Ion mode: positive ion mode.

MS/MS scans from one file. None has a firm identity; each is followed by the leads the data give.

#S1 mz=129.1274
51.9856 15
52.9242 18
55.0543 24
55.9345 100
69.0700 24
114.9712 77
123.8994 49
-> C8H17O+; most likely C8H16O as [M+H]+. No structure assigned. Much of the strong signal is not assigned to this ion.

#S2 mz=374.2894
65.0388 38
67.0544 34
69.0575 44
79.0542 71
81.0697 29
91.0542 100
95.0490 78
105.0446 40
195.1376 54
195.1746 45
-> Tentative composition C20H40NO5+.
Structure candidates for C20H36O5 [M+NH4]+, most likely first: PGF1alpha (LMFA03010137), CCCCCC(O)C=CC1C(O)CC(O)C1CCCCCCC(=O)O (24%); other (76%)
Assigned peaks: m/z 65.0388 C5H5+; m/z 67.0544 C5H7+; m/z 79.0542 C6H7+; m/z 81.0697 C6H9+; m/z 91.0542 C7H7+; m/z 95.0490 C6H7O+; m/z 195.1376 C12H19O2+; m/z 195.1746 C13H23O+

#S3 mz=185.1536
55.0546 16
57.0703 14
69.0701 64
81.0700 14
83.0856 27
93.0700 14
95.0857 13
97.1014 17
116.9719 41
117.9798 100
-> C11H21O2+; most likely C11H20O2 as [M+H]+. No structure assigned.
Assigned peaks: m/z 55.0546 C4H7+; m/z 57.0703 C4H9+; m/z 69.0701 C5H9+; m/z 81.0700 C6H9+; m/z 83.0856 C6H11+; m/z 93.0700 C7H9+ (loss of C4H12O2); m/z 95.0857 C7H11+ (loss of C4H10O2); m/z 97.1014 C7H13+ (loss of C4H8O2)

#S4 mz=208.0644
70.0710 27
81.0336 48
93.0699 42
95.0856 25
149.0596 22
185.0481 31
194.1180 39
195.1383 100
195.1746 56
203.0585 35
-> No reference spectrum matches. Formula: undetermined. Fragments with one fitting formula: 93.0699 C7H9+.

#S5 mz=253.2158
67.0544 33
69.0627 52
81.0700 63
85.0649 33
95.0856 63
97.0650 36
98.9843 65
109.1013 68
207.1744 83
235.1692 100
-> Ion formula C16H29O2+; adduct and structure open.
Assigned peaks: m/z 67.0544 C5H7+; m/z 81.0700 C6H9+; m/z 85.0649 C5H9O+; m/z 95.0856 C7H11+; m/z 97.0650 C6H9O+; m/z 109.1013 C8H13+; m/z 207.1744 C14H23O+ (loss of C2H6O)

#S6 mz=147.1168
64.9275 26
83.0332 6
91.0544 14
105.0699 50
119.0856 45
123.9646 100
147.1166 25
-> Ion formula C11H15+; adduct and structure open.

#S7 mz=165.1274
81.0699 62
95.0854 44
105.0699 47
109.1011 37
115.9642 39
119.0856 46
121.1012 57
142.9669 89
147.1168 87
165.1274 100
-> Ion formula C11H17O+; adduct and structure open.
Assigned peaks: m/z 81.0699 C6H9+ (loss of C5H8O); m/z 95.0854 C7H11+ (loss of C4H6O); m/z 105.0699 C8H9+ (loss of C3H8O); m/z 109.1011 C8H13+ (loss of C3H4O); m/z 119.0856 C9H11+ (loss of C2H6O); m/z 121.1012 C9H13+ (loss of C2H4O); m/z 147.1168 C11H15+ (loss of H2O); m/z 165.1274 precursor

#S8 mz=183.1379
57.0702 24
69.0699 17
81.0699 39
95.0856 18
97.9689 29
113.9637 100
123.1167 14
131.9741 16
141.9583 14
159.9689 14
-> Ion formula C11H19O2+; adduct and structure open. Much of the strong signal is not assigned to this ion.
